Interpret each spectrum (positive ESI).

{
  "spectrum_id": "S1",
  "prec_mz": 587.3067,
  "peak_list": [[89.059, 14, "C4H9O2+"], [95.085, 24, "C7H11+"], [119.085, 10, "C9H11+"], [124.081, 13], [125.040, 11], [129.069, 21, "C10H9+"], [155.149, 9], [161.095, 13], [170.108, 13, "C13H14+•"], [171.115, 12], [198.135, 13], [199.170, 38, "C12H23O2+"], [215.177, 10], [227.180, 100, "C17H23+"], [287.205, 18], [296.166, 10], [298.149, 9], [303.135, 9], [387.216, 9], [465.279, 13], [584.345, 11], [584.804, 16]]
}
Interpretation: Ion formula probably C29H47O12+. A better scan would help confirm this. Elutes at 5.8 min.

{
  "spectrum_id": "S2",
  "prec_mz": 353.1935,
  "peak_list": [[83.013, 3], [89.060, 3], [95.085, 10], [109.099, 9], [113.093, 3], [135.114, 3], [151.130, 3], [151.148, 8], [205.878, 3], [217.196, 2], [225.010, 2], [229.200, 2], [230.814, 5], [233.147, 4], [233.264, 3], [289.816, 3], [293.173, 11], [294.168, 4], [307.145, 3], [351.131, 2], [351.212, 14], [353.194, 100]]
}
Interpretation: Ion formula probably C17H30NaO6+. Elutes at 5.8 min.

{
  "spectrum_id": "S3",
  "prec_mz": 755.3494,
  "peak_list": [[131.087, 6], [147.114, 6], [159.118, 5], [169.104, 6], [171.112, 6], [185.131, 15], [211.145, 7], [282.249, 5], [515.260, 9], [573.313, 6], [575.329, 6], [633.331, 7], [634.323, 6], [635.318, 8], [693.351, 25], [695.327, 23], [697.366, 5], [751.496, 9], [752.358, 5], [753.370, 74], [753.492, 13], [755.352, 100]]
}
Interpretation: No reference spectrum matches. No confident formula. Losses from the precursor: C2H4O2 to 695.327. Fragments with one fitting formula: 159.118 C12H15+. Elutes at 5.8 min.

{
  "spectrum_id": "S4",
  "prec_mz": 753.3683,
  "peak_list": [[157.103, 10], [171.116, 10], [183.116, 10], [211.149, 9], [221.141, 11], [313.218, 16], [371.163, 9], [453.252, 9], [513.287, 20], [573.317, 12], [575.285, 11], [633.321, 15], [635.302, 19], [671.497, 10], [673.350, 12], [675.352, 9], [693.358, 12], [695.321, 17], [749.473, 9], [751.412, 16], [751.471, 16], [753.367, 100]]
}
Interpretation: Ion formula probably C36H58NaO15+. A better scan would help confirm this. Elutes at 5.8 min.

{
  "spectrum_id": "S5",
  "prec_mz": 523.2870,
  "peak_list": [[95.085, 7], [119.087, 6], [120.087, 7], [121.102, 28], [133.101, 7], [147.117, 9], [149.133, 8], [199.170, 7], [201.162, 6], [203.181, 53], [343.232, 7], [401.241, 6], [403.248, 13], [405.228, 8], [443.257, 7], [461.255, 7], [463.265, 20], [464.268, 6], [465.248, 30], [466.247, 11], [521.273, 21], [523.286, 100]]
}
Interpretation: Ion formula probably C26H44NaO9+. A better scan would help confirm this. Elutes at 5.8 min.

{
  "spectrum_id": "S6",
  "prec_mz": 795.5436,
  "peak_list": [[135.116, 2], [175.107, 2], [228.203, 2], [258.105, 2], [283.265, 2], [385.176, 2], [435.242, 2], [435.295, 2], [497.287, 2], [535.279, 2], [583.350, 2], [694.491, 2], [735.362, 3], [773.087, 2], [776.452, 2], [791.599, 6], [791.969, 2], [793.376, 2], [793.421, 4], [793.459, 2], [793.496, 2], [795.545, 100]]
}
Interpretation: Ion formula probably C39H80NaO14+. Another ion of the same compound would help confirm this. Elutes at 5.8 min.

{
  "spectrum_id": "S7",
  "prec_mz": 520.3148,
  "peak_list": [[95.085, 29, "C7H11+"], [119.084, 41], [121.100, 48, "C9H13+"], [133.101, 56, "C10H13+"], [147.117, 33, "C11H15+"], [161.134, 27], [203.180, 100, "C15H23+"], [261.224, 35], [263.199, 60, "C17H27O2+"], [323.225, 64, "C22H29NO+•"], [343.227, 29, "C22H31O3+"], [345.204, 40], [381.265, 29, "C22H37O5+"], [383.244, 86], [384.266, 25], [405.225, 30, "C23H33O6+"], [441.285, 45, "C24H41O7+ (CH5NO3 lost)"], [443.264, 91, "C23H39O8+ (C2H7NO2 lost)"], [444.267, 25], [454.165, 35], [463.268, 54], [472.187, 33]]
}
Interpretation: Ion formula probably C25H46NO10+. A better scan would help confirm this. Elutes at 5.8 min.

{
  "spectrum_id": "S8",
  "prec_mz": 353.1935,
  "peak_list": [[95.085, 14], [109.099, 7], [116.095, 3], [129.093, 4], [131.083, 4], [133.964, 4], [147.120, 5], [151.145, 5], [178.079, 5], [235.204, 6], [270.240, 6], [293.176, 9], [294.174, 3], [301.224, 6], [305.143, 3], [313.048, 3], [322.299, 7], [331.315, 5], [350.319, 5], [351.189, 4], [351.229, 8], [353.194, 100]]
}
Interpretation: Ion formula probably C17H30NaO6+. Elutes at 5.8 min.

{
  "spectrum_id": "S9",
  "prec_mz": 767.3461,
  "peak_list": [[117.072, 10], [171.138, 22, "C10H19O2+"], [193.045, 6], [215.124, 13, "C9H20NaO4+"], [250.166, 7], [327.210, 7, "C25H27+"], [371.164, 9, "C25H23O3+"], [409.236, 9], [467.229, 7, "C24H35O9+"], [527.271, 11, "C23H43O13+"], [528.269, 9, "C28H41NaO8+•"], [587.277, 9], [589.293, 9], [589.326, 7], [648.334, 11], [649.322, 12], [686.347, 7], [687.352, 7], [707.322, 17, "C34H52NaO14+ (C2H4O2 lost)"], [764.414, 11], [765.472, 14], [767.349, 100, "C36H56NaO16+ (precursor)"]]
}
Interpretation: Ion formula probably C36H56NaO16+. A better scan would help confirm this. Elutes at 5.8 min.

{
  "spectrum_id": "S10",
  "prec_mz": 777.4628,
  "peak_list": [[115.075, 6, "C6H11O2+"], [117.091, 26, "C6H13O2+"], [133.083, 4], [171.140, 8], [172.144, 5], [175.132, 13, "C9H19O3+"], [176.137, 3], [177.110, 5], [219.132, 4], [227.197, 3], [233.176, 11, "C12H25O4+"], [291.211, 10, "C22H27+"], [465.344, 3, "C24H49O8+"], [655.365, 3], [659.413, 3, "C38H59O9+"], [721.439, 5, "C36H65O14+ (C3H4O lost)"], [773.439, 4], [773.517, 8], [774.552, 9], [775.478, 10], [775.557, 7], [777.461, 100, "C39H69O15+ (precursor)"]]
}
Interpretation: Ion formula probably C39H69O15+. Elutes at 5.8 min.
Ranked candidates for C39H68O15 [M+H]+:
CCCCC(CC)C(=O)OCCOCCOCCOCCOCCOCCOCCOCCOCCOCCOCCOCCOc1ccc(C=O)cc1: 5%
CCCCCCCC(=O)OCCOCCOCCOCCOCCOCCOCCOCCOCCOCCOCCOCCOC(=O)c1ccccc1: 4%
CCCCCCCC(=O)OCCOCCOCCOCCOCCOCCOCCOCCOCCOCCOCCOCCOc1ccc(C=O)cc1: 3%
none of these: 88%

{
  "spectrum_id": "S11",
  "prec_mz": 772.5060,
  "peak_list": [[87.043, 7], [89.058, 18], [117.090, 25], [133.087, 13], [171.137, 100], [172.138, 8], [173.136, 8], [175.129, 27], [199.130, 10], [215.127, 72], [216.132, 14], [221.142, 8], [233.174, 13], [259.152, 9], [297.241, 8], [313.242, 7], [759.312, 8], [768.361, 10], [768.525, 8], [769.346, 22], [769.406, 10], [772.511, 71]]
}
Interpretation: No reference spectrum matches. No confident formula. Fragments with one fitting formula: 133.087 C6H13O3+, 87.043 C4H7O2+. Elutes at 5.9 min.

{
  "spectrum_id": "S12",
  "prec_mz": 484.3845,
  "peak_list": [[85.100, 10], [89.059, 36, "C4H9O2+"], [117.093, 5], [133.085, 22, "C6H13O3+"], [134.085, 3], [151.098, 3], [177.111, 18, "C8H17O4+"], [185.193, 3], [221.136, 6], [273.242, 5], [277.016, 3], [283.172, 7], [305.212, 3], [327.199, 39, "C14H31O8+"], [328.201, 7], [329.206, 3], [423.327, 7], [467.359, 100, "C24H51O8+ (NH3 lost)"], [468.364, 25], [469.362, 8], [481.274, 5], [484.384, 70, "C24H54NO8+ (precursor)"]]
}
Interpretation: Ion formula probably C24H54NO8+. A better scan would help confirm this. Elutes at 5.9 min.
Ranked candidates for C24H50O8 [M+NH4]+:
CCCCCCCCCCOCCOCCOCCOCCOCCOCCOCCO: 24%
none of these: 76%

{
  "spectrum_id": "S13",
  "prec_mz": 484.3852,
  "peak_list": [[83.085, 4], [85.101, 8, "C6H13+"], [89.059, 32, "C4H9O2+"], [117.092, 6], [133.085, 28, "C6H13O3+"], [134.090, 4], [135.098, 3], [177.111, 11, "C8H17O4+"], [185.193, 3], [221.142, 8], [229.215, 12, "C14H29O2+"], [267.185, 3], [273.245, 7], [305.241, 3], [327.202, 26, "C14H31O8+"], [328.193, 3], [423.333, 5, "C22H47O7+ (C2H7NO lost)"], [467.356, 100, "C24H51O8+ (NH3 lost)"], [468.358, 19], [469.344, 3], [482.273, 3], [484.385, 73, "C24H54NO8+ (precursor)"]]
}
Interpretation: Tentatively CCCCCCCCCCOCCOCCOCCOCCOCCOCCOCCO or a related isomer (C24H50O8, [M+NH4]+). Class: Organooxygen compounds. Elutes at 5.9 min.
Ranked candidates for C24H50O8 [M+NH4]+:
CCCCCCCCCCOCCOCCOCCOCCOCCOCCOCCO: 56%
CC(C)CCCCCCCOCCOCCOCCOCCOCCOCCOCCO: 6%
none of these: 38%

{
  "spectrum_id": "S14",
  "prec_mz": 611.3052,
  "peak_list": [[93.070, 3, "C7H9+"], [119.084, 7, "C9H11+"], [159.117, 4, "C12H15+"], [175.151, 3], [187.148, 5, "C14H19+"], [229.195, 14, "C17H25+"], [330.233, 3], [369.249, 5, "C17H37O8+"], [371.215, 7], [429.207, 3, "C19H34NaO9+"], [429.277, 4], [431.244, 11], [432.245, 3], [489.286, 9, "C28H41O7+"], [491.261, 16], [492.271, 8], [549.302, 10, "C28H46NaO9+ (CH2O3 lost)"], [550.311, 7, "C28H47NaO9+•"], [551.284, 22], [552.289, 10], [609.325, 69], [611.302, 100, "C29H48NaO12+ (precursor)"]]
}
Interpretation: Ion formula probably C29H48NaO12+. A better scan would help confirm this. Elutes at 5.9 min.

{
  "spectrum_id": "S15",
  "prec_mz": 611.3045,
  "peak_list": [[121.103, 2], [145.101, 3, "C11H13+"], [159.117, 2, "C12H15+"], [173.134, 3], [175.144, 2], [225.184, 4, "C14H25O2+"], [229.194, 4, "C17H25+"], [369.243, 2], [371.215, 5], [372.220, 2], [429.261, 2], [431.242, 5, "C23H36NaO6+"], [491.262, 9], [492.267, 4], [493.271, 3], [549.303, 7, "C28H46NaO9+ (CH2O3 lost)"], [550.309, 2], [551.285, 21], [552.283, 6], [608.305, 3], [609.328, 23], [611.303, 100, "C29H48NaO12+ (precursor)"]]
}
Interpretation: Ion formula probably C29H48NaO12+. A better scan would help confirm this. Elutes at 5.9 min.

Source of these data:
Organism: Homo sapiens
Mass spectrometer: maXis
Study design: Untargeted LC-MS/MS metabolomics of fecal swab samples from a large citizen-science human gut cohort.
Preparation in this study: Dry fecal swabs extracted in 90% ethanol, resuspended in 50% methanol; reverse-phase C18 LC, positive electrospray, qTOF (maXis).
Clinical group: unhealthy (not otherwise specified)
Extract: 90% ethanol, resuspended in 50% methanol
Material: feces
Dataset: AmericanGut3K dataset
Repository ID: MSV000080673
